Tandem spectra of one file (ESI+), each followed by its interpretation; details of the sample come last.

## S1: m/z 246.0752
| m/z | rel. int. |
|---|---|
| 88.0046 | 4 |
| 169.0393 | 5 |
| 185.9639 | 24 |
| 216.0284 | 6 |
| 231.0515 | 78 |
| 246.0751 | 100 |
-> Tentatively Haplopine, COc1c2ccoc2nc2c(OC)c(O)ccc12 or a related isomer (C13H11NO4, [M+H]+). Class: Quinolines and derivatives. Confidence 0.64. RT 2.8 min.
Candidates for C13H11NO4 [M+H]+, with the chance of each: Haplopine, COc1c2ccoc2nc2c(OC)c(O)ccc12, p=0.24 | 4,8-dimethoxyfuro[2,3-b]quinolin-5-ol, COc1ccc(O)c2c(OC)c3ccoc3nc12, p=0.06 | 4,7-Dimethoxyfuro[2,3-b]quinolin-8-ol, COc1ccc2c(OC)c3ccoc3nc2c1O, p=0.05 | COc1cc2c(OC)c3ccoc3nc2cc1O, p=0.05 | other, p=0.60
Fragment ions: 216.0284 C11H6NO4+ loss of C2H6 | 246.0751 C13H12NO4+ precursor

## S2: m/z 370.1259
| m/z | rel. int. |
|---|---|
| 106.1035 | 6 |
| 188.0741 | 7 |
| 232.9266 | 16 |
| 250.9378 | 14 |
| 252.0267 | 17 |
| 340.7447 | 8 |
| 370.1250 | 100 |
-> Ion formula C18H21NNaO6+; adduct and structure open. This ion alone may not settle the call. RT 2.1 min.

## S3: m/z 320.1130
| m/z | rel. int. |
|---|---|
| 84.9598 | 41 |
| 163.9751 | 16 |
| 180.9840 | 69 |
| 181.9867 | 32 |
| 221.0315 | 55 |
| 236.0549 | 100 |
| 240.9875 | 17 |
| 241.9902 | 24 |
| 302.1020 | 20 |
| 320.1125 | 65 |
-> Losses from the precursor: H2O to 302.1020. RT 2.6 min.

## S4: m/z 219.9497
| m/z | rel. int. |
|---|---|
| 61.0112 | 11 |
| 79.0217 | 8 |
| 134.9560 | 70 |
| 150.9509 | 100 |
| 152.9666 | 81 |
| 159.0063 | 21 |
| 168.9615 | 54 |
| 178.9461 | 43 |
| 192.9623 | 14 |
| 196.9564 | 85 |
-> Reads as inorganic or metal-containing ion. Confidence 0.80. RT 1.6 min.

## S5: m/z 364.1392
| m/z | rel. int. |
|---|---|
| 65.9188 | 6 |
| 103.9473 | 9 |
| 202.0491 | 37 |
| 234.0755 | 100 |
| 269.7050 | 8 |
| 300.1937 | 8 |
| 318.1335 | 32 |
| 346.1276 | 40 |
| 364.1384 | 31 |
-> Tentative composition C18H22NO7+. This ion alone may not settle the call. Confidence 0.80. RT 2.2 min.
Fragment ions: 202.0491 C11H8NO3+ loss of C7H14O4 | 234.0755 C12H12NO4+ loss of C6H10O3 | 318.1335 C17H20NO5+ loss of CH2O2 | 346.1276 C18H20NO6+ loss of H2O | 364.1384 C18H22NO7+ precursor

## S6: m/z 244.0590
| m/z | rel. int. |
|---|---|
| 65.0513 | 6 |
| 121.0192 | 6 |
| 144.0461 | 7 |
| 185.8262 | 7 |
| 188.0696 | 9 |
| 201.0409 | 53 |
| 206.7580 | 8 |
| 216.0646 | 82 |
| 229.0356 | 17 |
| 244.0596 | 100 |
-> Ion C13H10NO4+, likely [M+H]+ of C13H9NO4; structure open. Confidence 0.81. RT 2.8 min.
Fragment ions: 144.0461 C9H6NO+ loss of C4H4O3 | 188.0696 C11H10NO2+ loss of C2O2 | 216.0646 C12H10NO3+ loss of CO | 244.0596 C13H10NO4+ precursor

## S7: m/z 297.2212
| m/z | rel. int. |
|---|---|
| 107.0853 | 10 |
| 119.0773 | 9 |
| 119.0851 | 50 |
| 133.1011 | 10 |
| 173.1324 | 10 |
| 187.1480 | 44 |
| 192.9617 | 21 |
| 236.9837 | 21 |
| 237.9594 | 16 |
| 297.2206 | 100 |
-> Unassigned. RT 2.4 min.

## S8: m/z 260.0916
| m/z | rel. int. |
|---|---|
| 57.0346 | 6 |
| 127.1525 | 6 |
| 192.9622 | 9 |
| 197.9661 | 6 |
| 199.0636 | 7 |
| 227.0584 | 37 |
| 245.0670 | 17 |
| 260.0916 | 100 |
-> Tentatively Skimmianine, COc1ccc2c(OC)c3ccoc3nc2c1OC (C14H13NO4, [M+H]+). Class: Quinolines and derivatives. Confidence 0.54. RT 2.5 min.
Candidates for C14H13NO4 [M+H]+, with the chance of each: Skimmianine, COc1ccc2c(OC)c3ccoc3nc2c1OC, p=0.54 | 2,3,4-trimethoxyfuro[2,3-h]quinoline, COc1nc2c(ccc3occc32)c(OC)c1OC, p=0.06 | Isoskimmianine, COc1ccc2c(=O)c3ccoc3n(C)c2c1OC, p=0.06 | other, p=0.34
Fragment ions: 57.0346 C3H5O+ | 260.0916 C14H14NO4+ precursor

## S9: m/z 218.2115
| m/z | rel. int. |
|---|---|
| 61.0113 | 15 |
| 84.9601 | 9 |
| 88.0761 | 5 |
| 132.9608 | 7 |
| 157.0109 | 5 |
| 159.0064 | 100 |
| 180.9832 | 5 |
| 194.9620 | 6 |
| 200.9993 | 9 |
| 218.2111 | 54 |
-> Ion formula C12H28NO2+; adduct and structure open. Much of the strong signal is not assigned to this ion. RT 2.0 min.

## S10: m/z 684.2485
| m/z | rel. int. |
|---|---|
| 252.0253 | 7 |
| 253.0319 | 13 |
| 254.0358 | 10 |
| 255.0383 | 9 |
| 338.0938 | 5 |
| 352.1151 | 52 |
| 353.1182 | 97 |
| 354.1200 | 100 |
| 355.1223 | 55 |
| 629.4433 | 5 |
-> Tentative formulas, best first: C29H43NNaO16+, score 0.09. RT 2.9 min.

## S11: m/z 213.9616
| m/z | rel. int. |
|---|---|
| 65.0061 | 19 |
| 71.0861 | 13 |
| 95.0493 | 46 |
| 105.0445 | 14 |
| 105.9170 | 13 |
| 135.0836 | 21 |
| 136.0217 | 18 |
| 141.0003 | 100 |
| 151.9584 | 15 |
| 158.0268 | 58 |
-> Unknown. RT 1.3 min.

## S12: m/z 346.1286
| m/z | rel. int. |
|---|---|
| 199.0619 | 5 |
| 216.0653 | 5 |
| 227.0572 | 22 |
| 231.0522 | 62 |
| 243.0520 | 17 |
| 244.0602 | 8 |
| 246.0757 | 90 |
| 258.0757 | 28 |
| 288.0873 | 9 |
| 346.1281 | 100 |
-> Ion C18H20NO6+, likely [M+H]+ of C18H19NO6; structure open. Class: Quinolines and derivatives. Confidence 0.80. RT 2.3 min.
Fragment ions: 199.0619 C9H11O5+ loss of C9H9NO | 216.0653 C12H10NO3+ loss of C6H10O3 | 244.0602 C13H10NO4+ loss of C5H10O2 | 246.0757 C13H12NO4+ loss of C5H8O2 | 258.0757 C14H12NO4+ loss of C4H8O2 | 288.0873 C15H14NO5+ loss of C3H6O | 346.1281 C18H20NO6+ precursor

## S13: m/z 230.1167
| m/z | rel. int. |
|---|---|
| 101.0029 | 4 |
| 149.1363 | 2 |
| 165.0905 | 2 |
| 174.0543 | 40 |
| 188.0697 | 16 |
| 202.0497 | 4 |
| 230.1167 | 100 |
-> Probably not a sample metabolite as such: calcium adduct ion, CaC8H20N3O2+. Confidence 0.51. RT 2.9 min.

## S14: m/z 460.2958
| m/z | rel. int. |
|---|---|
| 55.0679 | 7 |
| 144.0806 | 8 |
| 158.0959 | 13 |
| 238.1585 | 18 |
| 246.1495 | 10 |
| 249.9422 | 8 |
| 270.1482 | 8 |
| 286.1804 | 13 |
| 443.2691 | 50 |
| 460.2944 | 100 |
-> Tentative composition C29H38N3O2+. Confidence 0.59. RT 1.8 min.
Fragment ions: 144.0806 C10H10N+ | 158.0959 C11H12N+ | 238.1585 C17H20N+ | 246.1495 C15H20NO2+ | 270.1482 C17H20NO2+ loss of C12H18N2 | 286.1804 C18H24NO2+ loss of C11H14N2 | 443.2691 C29H35N2O2+ loss of NH3 | 460.2944 C29H38N3O2+ precursor

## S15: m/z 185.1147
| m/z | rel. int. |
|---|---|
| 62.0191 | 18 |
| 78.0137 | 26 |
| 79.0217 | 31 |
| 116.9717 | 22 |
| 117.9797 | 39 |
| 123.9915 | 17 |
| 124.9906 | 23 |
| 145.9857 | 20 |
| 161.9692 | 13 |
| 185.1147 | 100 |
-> Reads as inorganic or metal-containing ion. A better scan would help confirm this. Confidence 0.77. RT 1.8 min.

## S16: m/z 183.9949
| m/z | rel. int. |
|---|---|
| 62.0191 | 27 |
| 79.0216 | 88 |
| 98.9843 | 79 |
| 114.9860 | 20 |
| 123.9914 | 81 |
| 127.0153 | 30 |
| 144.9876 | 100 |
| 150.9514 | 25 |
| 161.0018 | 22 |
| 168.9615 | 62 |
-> Reads as inorganic or metal-containing ion. Confidence 0.80. RT 1.9 min.

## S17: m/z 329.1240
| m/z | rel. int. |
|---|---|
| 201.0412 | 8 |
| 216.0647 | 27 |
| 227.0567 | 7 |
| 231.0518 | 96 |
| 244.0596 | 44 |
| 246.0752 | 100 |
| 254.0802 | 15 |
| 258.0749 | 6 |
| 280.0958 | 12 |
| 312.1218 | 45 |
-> Tentative formulas, best first: C15H21O8+, score 0.67; C16H17N4O4+, score 0.16. If right, neutral C15H20O8, [M+H]+. Under C15H21O8+: fragments: 231.0518 C9H11O7+, 227.0567 C10H11O6+, 201.0412 C8H9O6+. RT 2.9 min.

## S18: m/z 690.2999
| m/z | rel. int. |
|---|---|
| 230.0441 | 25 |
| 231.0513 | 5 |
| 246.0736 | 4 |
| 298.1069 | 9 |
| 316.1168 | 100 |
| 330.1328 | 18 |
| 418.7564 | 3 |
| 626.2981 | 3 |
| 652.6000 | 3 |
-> Tentative formulas, best first: C31H48NO16+, score 0.28. RT 2.9 min.

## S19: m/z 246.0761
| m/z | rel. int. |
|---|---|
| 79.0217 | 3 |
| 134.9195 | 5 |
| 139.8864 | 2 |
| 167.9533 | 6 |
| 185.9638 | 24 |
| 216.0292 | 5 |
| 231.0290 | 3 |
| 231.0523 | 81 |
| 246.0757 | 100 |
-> Tentatively Haplopine, COc1c2ccoc2nc2c(OC)c(O)ccc12 or a related isomer (C13H11NO4, [M+H]+). Class: Quinolines and derivatives. Confidence 0.64. RT 2.2 min.
Candidates for C13H11NO4 [M+H]+, with the chance of each: Haplopine, COc1c2ccoc2nc2c(OC)c(O)ccc12, p=0.36 | 4,8-dimethoxyfuro[2,3-b]quinolin-5-ol, COc1ccc(O)c2c(OC)c3ccoc3nc12, p=0.06 | 4,7-Dimethoxyfuro[2,3-b]quinolin-8-ol, COc1ccc2c(OC)c3ccoc3nc2c1O, p=0.05 | COc1cc2c(OC)c3ccoc3nc2cc1O, p=0.05 | other, p=0.48
Fragment ions: 216.0292 C11H6NO4+ loss of C2H6 | 246.0757 C13H12NO4+ precursor

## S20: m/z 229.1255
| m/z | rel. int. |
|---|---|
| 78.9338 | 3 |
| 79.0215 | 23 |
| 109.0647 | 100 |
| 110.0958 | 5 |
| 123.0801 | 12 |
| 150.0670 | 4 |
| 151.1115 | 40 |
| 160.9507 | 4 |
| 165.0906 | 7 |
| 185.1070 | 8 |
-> Tentative formulas, best first: C12H21O2S+, score 0.71. Under C12H21O2S+: main product ions: 165.0906 C10H13O2+, 151.1115 C10H15O+, 123.0801 C8H11O+, 109.0647 C7H9O+, 79.0215 C2H7OS+. RT 2.5 min.

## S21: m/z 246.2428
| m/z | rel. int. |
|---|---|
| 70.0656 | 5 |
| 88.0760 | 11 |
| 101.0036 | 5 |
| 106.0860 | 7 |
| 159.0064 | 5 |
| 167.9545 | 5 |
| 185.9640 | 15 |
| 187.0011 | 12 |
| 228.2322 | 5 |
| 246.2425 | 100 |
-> Ion formula C14H32NO2+; adduct and structure open. RT 2.7 min.

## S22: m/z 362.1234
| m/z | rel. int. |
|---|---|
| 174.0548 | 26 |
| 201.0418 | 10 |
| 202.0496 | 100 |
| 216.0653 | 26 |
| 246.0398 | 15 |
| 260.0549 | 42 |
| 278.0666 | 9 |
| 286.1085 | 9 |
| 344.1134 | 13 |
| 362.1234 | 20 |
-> Tentative composition C18H20NO7+. Confidence 0.73. RT 2.4 min.
Fragment ions: 174.0548 C10H8NO2+ loss of C8H12O5 | 202.0496 C11H8NO3+ loss of C7H12O4 | 216.0653 C12H10NO3+ loss of C6H10O4 | 246.0398 C12H8NO5+ loss of C6H12O2 | 260.0549 C13H10NO5+ loss of C5H10O2 | 278.0666 C13H12NO6+ loss of C5H8O | 286.1085 C16H16NO4+ loss of C2H4O3 | 344.1134 C18H18NO6+ loss of H2O | 362.1234 C18H20NO7+ precursor

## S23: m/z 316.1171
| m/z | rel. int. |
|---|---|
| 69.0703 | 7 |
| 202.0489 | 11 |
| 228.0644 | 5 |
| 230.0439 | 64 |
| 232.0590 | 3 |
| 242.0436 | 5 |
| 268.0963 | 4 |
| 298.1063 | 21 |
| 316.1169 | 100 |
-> Losses from the precursor: H2O to 298.1063. Tentative formulas, best first: C17H18NO5+, score 0.74; C15H19NNaO5+, score 0.15. If right, neutral C17H17NO5, [M+H]+. Under C17H18NO5+: assigned ions: 298.1063 C17H16NO4+, 268.0963 C16H14NO3+, 242.0436 C13H8NO4+, 232.0590 C12H10NO4+, 230.0439 C12H8NO4+, 228.0644 C13H10NO3+, 202.0489 C11H8NO3+, 69.0703 C5H9+. RT 3.0 min.

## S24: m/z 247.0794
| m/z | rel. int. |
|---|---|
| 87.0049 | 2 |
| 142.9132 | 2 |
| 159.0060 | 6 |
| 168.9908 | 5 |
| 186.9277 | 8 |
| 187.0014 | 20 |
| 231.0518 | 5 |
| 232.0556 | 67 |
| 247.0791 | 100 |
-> Tentative composition C13H12NO4+. The selected precursor is its M+1 isotope peak. RT 2.1 min.

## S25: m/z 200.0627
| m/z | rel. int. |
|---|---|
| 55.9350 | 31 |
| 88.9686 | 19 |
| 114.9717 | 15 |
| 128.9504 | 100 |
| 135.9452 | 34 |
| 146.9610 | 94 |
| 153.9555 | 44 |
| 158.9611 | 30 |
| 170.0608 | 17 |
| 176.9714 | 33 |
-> Reads as inorganic or metal-containing ion. Confidence 0.80. RT 2.7 min.

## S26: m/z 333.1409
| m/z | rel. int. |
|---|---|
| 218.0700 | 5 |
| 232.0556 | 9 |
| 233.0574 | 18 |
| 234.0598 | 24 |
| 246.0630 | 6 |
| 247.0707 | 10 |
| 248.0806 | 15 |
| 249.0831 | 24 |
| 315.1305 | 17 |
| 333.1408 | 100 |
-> Losses from the precursor: H2O to 315.1305. RT 2.9 min.

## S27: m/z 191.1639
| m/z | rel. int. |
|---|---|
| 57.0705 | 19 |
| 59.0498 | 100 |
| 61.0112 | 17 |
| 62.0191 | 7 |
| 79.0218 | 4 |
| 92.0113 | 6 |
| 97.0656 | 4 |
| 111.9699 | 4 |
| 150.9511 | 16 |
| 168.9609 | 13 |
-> Ion C10H23O3+, likely [M+H]+ of C10H22O3; structure open. Confidence 0.83. RT 2.6 min.
Candidates for C10H22O3 [M+H]+, with the chance of each: 3-(3-butoxypropoxy)propan-1-ol, CCCCOCCCOCCCO (in silico), p=0.06 | 1-(1-butoxypropan-2-yloxy)propan-2-ol, CCCCOCC(C)OCC(C)O, p=0.05 | other, p=0.89
Fragment ions: 57.0705 C4H9+ loss of C6H14O3 | 59.0498 C3H7O+ loss of C7H16O2 | 97.0656 C6H9O+ loss of C4H14O2

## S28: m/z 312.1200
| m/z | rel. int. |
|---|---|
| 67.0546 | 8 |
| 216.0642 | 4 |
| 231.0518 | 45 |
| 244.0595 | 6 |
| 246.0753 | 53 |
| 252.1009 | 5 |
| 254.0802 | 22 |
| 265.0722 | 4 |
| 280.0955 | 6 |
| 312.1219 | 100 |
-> Losses from the precursor: CH4O to 280.0955. Tentative formulas, best first: C13H18N3O6+, score 0.51. If right, neutral C13H17N3O6, [M+H]+. Under C13H18N3O6+: assigned ions: 280.0955 C12H14N3O5+, 216.0642 C12H10NO3+, 67.0546 C5H7+. RT 2.9 min.

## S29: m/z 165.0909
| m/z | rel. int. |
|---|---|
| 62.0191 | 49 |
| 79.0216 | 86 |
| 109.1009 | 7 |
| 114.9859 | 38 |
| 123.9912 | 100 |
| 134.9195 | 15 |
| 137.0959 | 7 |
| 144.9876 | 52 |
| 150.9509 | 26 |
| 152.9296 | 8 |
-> Ion C10H13O2+, likely [M+H]+ of C10H12O2; structure open. Much of the strong signal is not assigned to this ion. RT 1.9 min.

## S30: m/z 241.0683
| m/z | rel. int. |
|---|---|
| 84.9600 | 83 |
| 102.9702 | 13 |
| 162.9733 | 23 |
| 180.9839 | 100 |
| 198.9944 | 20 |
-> Reads as inorganic or metal-containing ion. Confidence 0.80. RT 1.7 min.

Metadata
Acquired on: LTQ Orbitrap
Preparation in this study: Pure compounds analysed on an LTQ Orbitrap in positive ionisation mode.
Study design: A library of pure natural compounds isolated from plants by a company, run as standards for MS/MS spectral reference. No biological comparison is designed.
Method: LTQ Orbitrap, positive mode
Run type: standard
Material: pure plant-derived natural compound
Data set: MSMS-Chooser-[PF021361-STds]
MassIVE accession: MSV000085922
